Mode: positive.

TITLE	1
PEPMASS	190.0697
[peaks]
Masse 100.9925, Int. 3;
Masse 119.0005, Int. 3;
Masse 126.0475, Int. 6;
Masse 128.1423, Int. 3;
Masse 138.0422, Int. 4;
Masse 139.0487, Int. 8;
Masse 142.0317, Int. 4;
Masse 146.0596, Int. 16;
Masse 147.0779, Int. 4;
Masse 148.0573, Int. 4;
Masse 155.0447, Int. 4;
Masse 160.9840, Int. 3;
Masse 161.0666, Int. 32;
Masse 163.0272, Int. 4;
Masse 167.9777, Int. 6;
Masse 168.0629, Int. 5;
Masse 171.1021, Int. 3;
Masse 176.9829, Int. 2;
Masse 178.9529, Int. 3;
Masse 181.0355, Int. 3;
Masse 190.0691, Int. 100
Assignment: No formula scored well. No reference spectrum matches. RT 2.4 min.

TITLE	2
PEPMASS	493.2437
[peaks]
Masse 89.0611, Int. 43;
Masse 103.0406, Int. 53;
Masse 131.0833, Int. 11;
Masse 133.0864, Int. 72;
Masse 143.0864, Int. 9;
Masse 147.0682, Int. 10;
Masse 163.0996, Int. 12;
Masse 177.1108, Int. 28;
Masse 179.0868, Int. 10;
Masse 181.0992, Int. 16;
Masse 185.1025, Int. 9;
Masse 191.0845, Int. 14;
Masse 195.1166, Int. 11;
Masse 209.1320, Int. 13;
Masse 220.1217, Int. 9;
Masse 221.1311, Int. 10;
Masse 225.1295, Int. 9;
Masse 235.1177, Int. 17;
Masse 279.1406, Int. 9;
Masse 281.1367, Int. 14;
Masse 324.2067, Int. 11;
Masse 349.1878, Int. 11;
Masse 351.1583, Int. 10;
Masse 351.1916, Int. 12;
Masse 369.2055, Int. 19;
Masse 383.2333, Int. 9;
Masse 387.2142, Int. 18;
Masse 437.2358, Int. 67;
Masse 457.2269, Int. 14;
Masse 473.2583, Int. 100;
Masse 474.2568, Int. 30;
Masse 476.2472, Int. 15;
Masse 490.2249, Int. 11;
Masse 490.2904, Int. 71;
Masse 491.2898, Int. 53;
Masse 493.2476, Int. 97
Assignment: No formula scored well. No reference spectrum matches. RT 2.8 min.

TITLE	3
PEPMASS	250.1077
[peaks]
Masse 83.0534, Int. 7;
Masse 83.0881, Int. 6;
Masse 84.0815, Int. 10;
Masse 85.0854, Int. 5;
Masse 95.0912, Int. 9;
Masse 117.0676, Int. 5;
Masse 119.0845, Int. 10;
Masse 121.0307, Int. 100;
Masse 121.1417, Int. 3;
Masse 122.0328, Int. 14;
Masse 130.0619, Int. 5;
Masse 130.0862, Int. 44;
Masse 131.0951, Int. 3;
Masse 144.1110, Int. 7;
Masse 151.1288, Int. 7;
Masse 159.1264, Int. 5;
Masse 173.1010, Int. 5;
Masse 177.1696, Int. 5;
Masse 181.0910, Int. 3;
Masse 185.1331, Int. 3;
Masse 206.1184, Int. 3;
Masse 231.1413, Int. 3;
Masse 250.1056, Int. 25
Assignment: Low-mass fragments fit 119.0845 C9H11+, 84.0815 C5H10N+. No formula scored well. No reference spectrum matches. RT 2.9 min.

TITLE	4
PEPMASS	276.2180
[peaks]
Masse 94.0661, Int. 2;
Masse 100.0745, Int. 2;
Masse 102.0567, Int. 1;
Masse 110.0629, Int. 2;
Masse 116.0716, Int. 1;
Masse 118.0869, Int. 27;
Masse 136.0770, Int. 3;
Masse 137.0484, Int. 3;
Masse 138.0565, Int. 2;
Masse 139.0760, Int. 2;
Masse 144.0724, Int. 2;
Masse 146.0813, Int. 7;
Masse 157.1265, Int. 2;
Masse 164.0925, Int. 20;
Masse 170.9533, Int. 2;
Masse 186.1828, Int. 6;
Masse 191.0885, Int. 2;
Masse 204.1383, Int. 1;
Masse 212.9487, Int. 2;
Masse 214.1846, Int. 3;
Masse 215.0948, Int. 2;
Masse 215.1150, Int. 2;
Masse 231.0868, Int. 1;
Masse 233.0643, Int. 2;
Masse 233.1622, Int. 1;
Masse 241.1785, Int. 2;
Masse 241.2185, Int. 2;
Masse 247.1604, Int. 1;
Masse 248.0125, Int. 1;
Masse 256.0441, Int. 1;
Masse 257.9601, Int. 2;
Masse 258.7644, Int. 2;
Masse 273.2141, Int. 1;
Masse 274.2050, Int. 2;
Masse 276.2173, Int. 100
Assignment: C14H30NO4+; most likely C14H29NO4 as [M+H]+. No structure assigned. A better scan would help confirm this. RT 3.2 min.
Assigned peaks: 100.0745 = C5H10NO+; 118.0869 = C5H12NO2+; 139.0760 = C8H11O2+; 146.0813 = C6H12NO3+; 241.1785 = C14H25O3+ loss of H2O + NH3; 276.2173 = precursor

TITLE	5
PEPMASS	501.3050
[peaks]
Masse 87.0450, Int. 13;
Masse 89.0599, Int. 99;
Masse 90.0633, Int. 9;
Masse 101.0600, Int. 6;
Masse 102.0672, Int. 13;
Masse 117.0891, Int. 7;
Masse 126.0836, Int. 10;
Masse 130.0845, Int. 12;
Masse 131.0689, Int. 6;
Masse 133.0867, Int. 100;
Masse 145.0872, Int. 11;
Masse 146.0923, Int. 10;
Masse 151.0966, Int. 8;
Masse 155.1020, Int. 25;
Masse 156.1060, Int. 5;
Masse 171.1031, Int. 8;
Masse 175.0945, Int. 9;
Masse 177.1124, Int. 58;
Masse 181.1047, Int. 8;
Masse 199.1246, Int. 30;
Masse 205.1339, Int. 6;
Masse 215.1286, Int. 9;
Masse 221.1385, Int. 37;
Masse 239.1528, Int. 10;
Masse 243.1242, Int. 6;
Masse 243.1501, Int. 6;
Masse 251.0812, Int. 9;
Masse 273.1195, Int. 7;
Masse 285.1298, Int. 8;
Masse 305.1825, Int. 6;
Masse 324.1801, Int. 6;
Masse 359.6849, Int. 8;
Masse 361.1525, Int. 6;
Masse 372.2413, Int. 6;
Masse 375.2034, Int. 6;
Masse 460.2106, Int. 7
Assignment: Ion formula probably C26H45O9+. Another ion of the same compound would help confirm this. RT 3.7 min.

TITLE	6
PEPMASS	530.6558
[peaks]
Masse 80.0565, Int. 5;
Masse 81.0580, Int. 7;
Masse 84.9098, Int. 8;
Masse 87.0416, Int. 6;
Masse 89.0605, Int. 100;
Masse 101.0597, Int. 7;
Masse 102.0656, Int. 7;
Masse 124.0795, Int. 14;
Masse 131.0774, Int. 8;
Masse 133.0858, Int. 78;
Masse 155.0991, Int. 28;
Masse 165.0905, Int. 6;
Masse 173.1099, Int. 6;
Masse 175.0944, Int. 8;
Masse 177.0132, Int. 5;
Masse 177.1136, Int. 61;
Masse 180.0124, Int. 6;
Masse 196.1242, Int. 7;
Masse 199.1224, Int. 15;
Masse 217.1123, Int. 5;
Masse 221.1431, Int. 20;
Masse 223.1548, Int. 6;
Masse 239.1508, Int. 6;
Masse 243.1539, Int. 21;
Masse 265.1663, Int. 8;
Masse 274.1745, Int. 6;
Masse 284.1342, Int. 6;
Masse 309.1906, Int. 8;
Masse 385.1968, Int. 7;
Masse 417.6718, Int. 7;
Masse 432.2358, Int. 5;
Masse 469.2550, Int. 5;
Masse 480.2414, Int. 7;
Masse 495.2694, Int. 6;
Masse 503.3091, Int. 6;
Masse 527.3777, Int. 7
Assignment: Low-mass fragments fit 102.0656 C3H8N3O+, 89.0605 C4H9O2+. No formula scored well. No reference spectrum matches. RT 3.7 min.

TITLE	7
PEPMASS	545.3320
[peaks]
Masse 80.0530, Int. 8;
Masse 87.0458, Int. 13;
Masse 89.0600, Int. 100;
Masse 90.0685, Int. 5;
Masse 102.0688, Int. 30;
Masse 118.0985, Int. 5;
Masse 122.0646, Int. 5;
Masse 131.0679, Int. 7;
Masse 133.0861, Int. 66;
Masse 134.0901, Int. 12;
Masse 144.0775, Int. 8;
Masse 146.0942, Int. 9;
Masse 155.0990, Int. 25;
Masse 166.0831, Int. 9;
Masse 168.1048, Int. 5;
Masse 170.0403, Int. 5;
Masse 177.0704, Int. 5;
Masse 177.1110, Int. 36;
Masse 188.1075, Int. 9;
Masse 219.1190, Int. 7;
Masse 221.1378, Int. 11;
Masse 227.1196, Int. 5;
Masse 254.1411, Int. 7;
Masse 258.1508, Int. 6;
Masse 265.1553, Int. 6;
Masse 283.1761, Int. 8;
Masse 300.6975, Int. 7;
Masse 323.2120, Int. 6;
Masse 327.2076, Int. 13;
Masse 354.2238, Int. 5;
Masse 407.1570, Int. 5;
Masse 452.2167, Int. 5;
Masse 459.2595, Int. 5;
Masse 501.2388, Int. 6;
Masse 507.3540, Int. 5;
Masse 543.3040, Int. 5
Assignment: Ion formula probably C28H49O10+. A better scan would help confirm this. RT 3.7 min.
Assigned peaks: 89.0600 = C4H9O2+; 177.0704 = C14H9+; 177.1110 = C8H17O4+; 221.1378 = C10H21O5+; 283.1761 = C12H27O7+; 459.2595 = C23H39O9+ loss of C5H10O

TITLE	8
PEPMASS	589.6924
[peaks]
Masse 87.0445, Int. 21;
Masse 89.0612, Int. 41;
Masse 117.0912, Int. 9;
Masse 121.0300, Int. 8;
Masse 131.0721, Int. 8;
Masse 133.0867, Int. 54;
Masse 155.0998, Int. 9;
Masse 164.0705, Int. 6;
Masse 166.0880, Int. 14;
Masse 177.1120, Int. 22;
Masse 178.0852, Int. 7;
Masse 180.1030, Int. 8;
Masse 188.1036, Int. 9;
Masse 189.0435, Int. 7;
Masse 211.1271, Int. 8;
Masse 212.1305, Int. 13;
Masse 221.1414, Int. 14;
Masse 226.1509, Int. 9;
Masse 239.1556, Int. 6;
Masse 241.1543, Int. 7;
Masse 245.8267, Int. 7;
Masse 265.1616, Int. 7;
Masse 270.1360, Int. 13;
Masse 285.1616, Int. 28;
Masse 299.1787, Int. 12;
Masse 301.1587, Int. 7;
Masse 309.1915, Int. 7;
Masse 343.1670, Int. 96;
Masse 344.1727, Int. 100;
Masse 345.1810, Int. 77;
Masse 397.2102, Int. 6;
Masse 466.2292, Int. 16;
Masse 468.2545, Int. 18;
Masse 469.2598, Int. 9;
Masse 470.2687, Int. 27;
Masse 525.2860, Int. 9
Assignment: Low-mass fragments fit 117.0912 C6H13O2+, 87.0445 C4H7O2+. No formula scored well. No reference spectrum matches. RT 3.8 min.

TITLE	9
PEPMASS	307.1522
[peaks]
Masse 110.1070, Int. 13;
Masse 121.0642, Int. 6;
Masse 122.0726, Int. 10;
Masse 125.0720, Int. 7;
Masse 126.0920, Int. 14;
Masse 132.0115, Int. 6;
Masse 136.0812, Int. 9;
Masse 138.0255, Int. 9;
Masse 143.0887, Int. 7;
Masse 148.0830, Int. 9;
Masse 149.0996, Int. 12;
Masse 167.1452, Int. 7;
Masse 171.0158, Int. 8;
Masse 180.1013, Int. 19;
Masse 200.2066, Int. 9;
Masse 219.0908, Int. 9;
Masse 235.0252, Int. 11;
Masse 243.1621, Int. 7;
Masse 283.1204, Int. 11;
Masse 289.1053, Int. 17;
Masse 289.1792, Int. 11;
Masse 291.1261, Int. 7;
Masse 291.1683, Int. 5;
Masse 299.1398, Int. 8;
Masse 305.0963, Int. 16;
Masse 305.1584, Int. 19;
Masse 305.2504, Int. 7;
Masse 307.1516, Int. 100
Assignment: Ion formula probably C15H24NaO5+. This spectrum alone may not be enough to confirm it. Some main peaks are unassigned, so the spectrum may be mixed. RT 4.1 min.

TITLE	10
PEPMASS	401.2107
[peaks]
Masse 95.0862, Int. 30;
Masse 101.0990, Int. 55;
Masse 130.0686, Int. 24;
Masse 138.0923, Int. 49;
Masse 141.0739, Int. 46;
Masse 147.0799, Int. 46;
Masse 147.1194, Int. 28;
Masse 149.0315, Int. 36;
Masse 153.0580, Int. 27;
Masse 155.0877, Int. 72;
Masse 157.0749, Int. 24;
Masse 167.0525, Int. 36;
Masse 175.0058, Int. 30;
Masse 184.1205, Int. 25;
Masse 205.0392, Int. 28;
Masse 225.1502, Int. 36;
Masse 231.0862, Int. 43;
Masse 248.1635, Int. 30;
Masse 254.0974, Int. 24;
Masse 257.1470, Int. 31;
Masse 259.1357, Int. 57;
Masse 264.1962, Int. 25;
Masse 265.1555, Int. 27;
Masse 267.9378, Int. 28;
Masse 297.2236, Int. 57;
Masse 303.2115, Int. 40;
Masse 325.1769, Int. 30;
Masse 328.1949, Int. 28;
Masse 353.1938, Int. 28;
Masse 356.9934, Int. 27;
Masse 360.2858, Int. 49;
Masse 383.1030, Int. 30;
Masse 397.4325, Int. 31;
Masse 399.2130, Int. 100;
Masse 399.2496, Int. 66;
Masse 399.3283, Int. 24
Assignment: Low-mass fragments fit 157.0749 C10H9N2+, 95.0862 C7H11+. No formula scored well. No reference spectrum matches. RT 4.4 min.

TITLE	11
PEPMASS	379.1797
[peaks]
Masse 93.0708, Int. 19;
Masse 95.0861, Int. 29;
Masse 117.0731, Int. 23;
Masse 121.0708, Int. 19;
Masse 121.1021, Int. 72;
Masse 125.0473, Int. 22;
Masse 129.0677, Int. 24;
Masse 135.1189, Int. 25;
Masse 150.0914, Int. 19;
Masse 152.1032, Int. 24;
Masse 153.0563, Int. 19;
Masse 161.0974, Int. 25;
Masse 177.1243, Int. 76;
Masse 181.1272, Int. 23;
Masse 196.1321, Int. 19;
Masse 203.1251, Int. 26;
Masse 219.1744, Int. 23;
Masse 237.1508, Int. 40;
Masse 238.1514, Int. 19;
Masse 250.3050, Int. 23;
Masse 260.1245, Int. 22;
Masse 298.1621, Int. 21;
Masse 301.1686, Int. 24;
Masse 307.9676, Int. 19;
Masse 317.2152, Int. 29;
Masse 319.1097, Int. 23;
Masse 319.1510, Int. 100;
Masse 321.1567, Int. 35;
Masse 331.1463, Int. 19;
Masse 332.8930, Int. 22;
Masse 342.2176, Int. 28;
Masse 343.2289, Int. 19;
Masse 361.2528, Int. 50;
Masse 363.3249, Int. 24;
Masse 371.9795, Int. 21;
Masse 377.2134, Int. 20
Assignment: Low-mass fragments fit 150.0914 C9H12NO+, 95.0861 C7H11+. No formula scored well. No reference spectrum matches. RT 4.6 min.

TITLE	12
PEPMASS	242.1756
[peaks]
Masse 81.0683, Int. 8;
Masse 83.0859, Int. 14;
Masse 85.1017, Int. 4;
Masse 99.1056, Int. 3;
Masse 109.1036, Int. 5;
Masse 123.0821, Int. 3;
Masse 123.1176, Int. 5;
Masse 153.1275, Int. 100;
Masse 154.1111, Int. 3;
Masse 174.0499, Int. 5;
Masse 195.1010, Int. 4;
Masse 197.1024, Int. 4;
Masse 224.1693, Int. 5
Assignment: Ion formula probably C13H24NO3+. RT 4.8 min.
Assigned peaks: 83.0859 = C6H11+; 153.1275 = C10H17O+ loss of C3H7NO2

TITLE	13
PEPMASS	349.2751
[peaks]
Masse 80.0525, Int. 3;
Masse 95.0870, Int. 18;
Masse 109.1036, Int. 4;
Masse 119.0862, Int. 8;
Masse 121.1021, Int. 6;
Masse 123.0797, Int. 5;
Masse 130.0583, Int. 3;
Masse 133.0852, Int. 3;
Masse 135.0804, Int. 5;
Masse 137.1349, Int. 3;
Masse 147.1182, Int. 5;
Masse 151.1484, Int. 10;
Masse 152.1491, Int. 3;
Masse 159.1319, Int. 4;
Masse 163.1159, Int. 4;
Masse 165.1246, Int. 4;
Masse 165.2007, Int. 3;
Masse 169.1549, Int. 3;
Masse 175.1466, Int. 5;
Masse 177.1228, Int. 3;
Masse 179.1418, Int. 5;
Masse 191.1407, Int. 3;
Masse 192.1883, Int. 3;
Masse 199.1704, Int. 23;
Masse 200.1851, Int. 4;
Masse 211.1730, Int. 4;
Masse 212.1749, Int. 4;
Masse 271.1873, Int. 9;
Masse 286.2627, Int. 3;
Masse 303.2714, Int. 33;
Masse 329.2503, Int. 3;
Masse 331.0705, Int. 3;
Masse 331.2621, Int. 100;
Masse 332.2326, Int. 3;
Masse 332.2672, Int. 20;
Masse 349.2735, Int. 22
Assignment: Ion formula probably C22H37O3+. A better scan would help confirm this. RT 5.5 min.
Assigned peaks: 119.0862 = C9H11+; 123.0797 = C8H11O+; 135.0804 = C9H11O+; 151.1484 = C11H19+; 179.1418 = C12H19O+; 331.2621 = C22H35O2+ loss of H2O; 349.2735 = precursor

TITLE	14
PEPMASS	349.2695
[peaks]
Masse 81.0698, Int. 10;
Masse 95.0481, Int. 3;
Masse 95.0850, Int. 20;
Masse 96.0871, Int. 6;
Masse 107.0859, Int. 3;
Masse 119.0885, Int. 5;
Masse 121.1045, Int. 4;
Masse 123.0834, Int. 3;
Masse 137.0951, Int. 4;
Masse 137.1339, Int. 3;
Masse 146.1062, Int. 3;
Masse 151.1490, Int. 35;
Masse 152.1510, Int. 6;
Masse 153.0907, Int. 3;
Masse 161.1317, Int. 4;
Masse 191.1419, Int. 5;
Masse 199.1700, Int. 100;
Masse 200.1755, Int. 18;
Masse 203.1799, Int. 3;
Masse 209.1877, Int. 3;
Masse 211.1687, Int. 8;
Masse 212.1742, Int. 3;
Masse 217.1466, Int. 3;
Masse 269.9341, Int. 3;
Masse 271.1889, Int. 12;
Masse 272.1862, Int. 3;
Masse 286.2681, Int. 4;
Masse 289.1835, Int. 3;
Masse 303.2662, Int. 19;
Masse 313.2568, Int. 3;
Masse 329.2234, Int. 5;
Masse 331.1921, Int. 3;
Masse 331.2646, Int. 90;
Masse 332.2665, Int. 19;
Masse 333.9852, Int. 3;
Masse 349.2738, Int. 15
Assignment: Low-mass fragments fit 95.0850 C7H11+, 81.0698 C6H9+. No formula scored well. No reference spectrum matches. RT 5.6 min.

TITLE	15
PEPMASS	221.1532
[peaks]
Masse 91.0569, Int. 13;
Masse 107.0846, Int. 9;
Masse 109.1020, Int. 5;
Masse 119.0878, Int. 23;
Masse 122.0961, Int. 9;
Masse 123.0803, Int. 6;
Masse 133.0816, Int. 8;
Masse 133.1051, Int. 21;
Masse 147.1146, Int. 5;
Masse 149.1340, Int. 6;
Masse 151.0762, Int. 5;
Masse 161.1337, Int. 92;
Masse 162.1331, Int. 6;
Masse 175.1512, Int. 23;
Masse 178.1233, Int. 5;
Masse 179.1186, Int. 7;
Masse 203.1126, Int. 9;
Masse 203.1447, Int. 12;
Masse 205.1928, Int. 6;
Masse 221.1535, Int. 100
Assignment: The ion is C14H21O2+. RT 5.6 min.

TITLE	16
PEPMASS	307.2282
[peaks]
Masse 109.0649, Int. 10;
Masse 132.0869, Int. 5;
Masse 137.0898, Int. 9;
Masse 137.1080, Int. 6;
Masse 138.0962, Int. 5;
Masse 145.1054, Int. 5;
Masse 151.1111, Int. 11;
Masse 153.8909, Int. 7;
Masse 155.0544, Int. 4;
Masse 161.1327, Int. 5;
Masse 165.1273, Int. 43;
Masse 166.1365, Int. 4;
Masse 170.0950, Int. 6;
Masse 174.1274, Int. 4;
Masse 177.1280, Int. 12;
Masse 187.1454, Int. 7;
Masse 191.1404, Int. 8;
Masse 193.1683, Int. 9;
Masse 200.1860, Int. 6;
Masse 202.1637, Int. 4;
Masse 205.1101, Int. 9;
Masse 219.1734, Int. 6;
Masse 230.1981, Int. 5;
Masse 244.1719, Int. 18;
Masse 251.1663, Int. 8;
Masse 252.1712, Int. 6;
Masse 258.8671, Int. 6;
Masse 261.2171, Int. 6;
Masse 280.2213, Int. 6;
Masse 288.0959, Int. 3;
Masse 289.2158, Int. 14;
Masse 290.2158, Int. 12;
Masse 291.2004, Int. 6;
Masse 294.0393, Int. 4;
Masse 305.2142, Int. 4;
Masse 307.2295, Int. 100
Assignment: Mass differences fit H2O to 289.2158, C4H8 to 251.1663. Low-mass fragments fit 161.1327 C12H17+, 109.0649 C7H9O+. No formula scored well. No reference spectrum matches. RT 5.7 min.

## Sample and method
Sample origin: Homo sapiens
Instrument: maXis
Study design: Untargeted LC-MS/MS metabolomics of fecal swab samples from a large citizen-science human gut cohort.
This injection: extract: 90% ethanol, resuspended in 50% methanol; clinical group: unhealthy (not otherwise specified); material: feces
Title: AmericanGut3K dataset
